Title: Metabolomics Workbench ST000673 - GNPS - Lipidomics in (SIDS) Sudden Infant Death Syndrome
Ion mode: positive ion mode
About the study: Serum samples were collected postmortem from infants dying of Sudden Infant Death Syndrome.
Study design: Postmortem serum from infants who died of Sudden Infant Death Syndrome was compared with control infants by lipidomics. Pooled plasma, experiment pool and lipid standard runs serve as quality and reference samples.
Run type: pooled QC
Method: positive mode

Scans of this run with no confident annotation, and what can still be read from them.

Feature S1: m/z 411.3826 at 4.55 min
109.1015,1000 C8H13+;
411.3856,989 C26H51O3+ precursor;
393.3732,168 C26H49O2+ (H2O lost);
127.1113,160 C8H15O+;
67.0560,137;
74.1000,88;
267.2686,59 C18H35O+;
81.0716,49;
69.0725,21;
71.0921,21;
394.3029,20;
351.2496,19;
351.0082,19;
57.0746,18;
88.1129,13;
149.0204,13;
137.0928,12;
107.0817,12;
59.0622,12;
95.0879,11
ID: The ion is C26H51O3+. This scan alone may not settle the call. Confidence 0.95.

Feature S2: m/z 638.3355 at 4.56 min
621.3098,1000 C33H51O7P2+ (NH3 lost);
638.3375,183 C33H54NO7P2+ precursor;
509.1869,180 C25H35O7P2+;
565.2478,140 C29H43O7P2+ (C4H11N lost);
453.1229,54 C21H27O7P2+;
335.1776,39;
279.1152,30;
223.0524,28;
271.2065,20;
377.0925,12
ID: Ion formula probably C33H54NO7P2+. Confidence 0.59.
Candidates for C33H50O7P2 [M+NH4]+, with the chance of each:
CC(C)(C)c1ccc(OP2OCC3(CO2)COP(=O)(Oc2ccc(C(C)(C)C)cc2C(C)(C)C)OC3)c(C(C)(C)C)c1 0.37
not listed 0.63

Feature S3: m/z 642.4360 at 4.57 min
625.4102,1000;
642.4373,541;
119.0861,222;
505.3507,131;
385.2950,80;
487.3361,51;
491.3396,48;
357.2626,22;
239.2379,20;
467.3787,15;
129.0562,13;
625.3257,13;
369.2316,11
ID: Neutral losses: NH3 to 625.4102. By mass alone: 119.0861 C9H11+.

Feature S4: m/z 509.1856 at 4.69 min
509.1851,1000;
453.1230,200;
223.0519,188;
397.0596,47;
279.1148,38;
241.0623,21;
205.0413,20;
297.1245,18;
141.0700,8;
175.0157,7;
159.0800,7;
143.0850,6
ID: Likely metal adduct ion. Confidence 0.66.

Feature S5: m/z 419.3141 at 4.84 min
419.3173,1000 C26H43O4+ precursor;
149.0235,831 C8H5O3+;
275.1624,188;
71.0875,169;
127.1485,146 C9H19+;
85.1029,113;
293.1721,105;
57.0739,58;
167.0348,37 C8H7O4+;
402.3304,26;
121.0292,16
ID: Ion formula probably C26H43O4+. The call may need more than this one scan. Confidence 0.61.

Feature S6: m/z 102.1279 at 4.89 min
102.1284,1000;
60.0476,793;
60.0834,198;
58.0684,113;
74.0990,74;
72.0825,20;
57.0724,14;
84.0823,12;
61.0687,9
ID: Ion formula probably C6H16N+.

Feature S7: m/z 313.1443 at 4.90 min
149.0232,1000 C8H5O3+;
91.0556,887;
313.1458,548 C19H21O4+ precursor;
205.0854,205 C12H13O3+;
212.1245,65;
239.0739,56;
271.9390,46;
65.0410,43;
296.2200,33;
226.1511,29;
153.0704,29;
183.0778,25;
296.1775,24;
295.2212,19;
110.0601,15;
205.1077,12;
184.1014,11;
183.1102,11;
170.1100,11;
84.0463,10
ID: Tentatively Benzyl butyl phthalate, CCCCOC(=O)c1ccccc1C(=O)OCc1ccccc1 or a related isomer (C19H20O4, [M+H]+). This scan alone may not settle the call. Confidence 0.59.
Candidates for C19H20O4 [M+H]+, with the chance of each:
Benzyl butyl phthalate, CCCCOC(=O)c1ccccc1C(=O)OCc1ccccc1 0.59
not listed 0.41

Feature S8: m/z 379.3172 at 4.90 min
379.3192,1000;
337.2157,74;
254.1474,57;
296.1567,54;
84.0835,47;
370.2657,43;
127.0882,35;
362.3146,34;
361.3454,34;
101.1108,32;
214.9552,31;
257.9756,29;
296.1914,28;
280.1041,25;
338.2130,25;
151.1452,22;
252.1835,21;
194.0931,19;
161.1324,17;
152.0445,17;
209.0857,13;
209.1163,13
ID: Ion formula probably C22H44NaO3+. This ion alone may not settle the call.

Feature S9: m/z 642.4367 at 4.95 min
625.4105,1000 C38H57O7+ (NH3 lost);
642.4321,589 C38H60NO7+ precursor;
105.0709,111 C8H9+;
505.3523,63 C30H49O6+;
519.3372,47;
385.2960,43 C22H41O5+;
625.3296,24;
129.0551,18;
367.2827,16;
119.0867,14;
111.0443,13;
607.3856,11;
239.2316,11
ID: Ion formula probably C38H60NO7+. Confidence 0.51.
Candidates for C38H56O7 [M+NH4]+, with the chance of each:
CCCCCCCCCCCCCCCC(=O)OCC(O)C1OC(c2ccc(C)cc2)OC2COC(c3ccc(C)cc3)OC21 (in silico) 0.10
not listed 0.90

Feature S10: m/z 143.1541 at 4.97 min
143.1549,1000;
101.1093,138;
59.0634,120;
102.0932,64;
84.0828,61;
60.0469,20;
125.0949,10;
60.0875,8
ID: Ion formula probably C8H19N2+. This ion alone may not settle the call.

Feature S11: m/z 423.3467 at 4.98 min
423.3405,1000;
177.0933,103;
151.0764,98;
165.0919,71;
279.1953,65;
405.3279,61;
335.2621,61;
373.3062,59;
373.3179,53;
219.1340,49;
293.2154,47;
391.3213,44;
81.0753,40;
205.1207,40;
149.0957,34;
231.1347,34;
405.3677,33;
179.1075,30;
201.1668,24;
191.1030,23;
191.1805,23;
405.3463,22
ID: Neutral losses: CH4O to 391.3213. By mass alone: 151.0764 C9H11O2+.

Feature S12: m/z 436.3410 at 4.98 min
419.3164,1000 C26H43O4+ (NH3 lost);
149.0234,769 C8H5O3+;
436.3427,656 C26H46NO4+ precursor;
275.1638,190;
71.0870,166;
391.2957,162;
293.1817,105;
85.1035,102;
391.2801,96;
127.1482,86 C9H19+;
57.0718,76;
418.3761,69;
418.3587,46;
167.0324,43;
353.2179,32;
279.1458,28;
279.1609,28;
111.0988,24;
88.1104,10
ID: C26H46NO4+; most likely C26H42O4 as [M+NH4]+. No structure assigned. Likely class: Benzene and substituted derivatives. This scan alone may not settle the call. Confidence 0.85.

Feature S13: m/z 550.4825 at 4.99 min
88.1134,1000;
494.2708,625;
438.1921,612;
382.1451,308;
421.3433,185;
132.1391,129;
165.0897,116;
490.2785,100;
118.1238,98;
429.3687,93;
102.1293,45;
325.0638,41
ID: By mass alone: 132.1391 C7H18NO+, 118.1238 C6H16NO+.

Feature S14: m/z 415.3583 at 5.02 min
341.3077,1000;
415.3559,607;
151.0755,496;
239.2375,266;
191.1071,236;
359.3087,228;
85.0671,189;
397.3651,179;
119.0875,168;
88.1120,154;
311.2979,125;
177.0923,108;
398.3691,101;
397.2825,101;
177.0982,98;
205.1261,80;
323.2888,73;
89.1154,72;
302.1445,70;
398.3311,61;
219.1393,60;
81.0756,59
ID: The ion is C28H47O2+. This scan alone may not settle the call.

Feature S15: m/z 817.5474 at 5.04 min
817.5459,1000 C48H73N4O7+ precursor;
688.3950,715 C40H54N3O7+;
632.3319,352 C36H46N3O7+;
576.2702,209 C32H38N3O7+;
744.4599,187 C44H62N3O7+ (C4H11N lost);
219.1740,119 C15H23O+;
163.1109,70;
800.5217,51 C48H70N3O7+ (NH3 lost);
470.2301,44;
526.2988,12;
364.1896,10;
526.2827,9;
614.3256,8;
558.2602,8
ID: Ion formula probably C48H73N4O7+. This scan alone may not settle the call. Confidence 0.72.
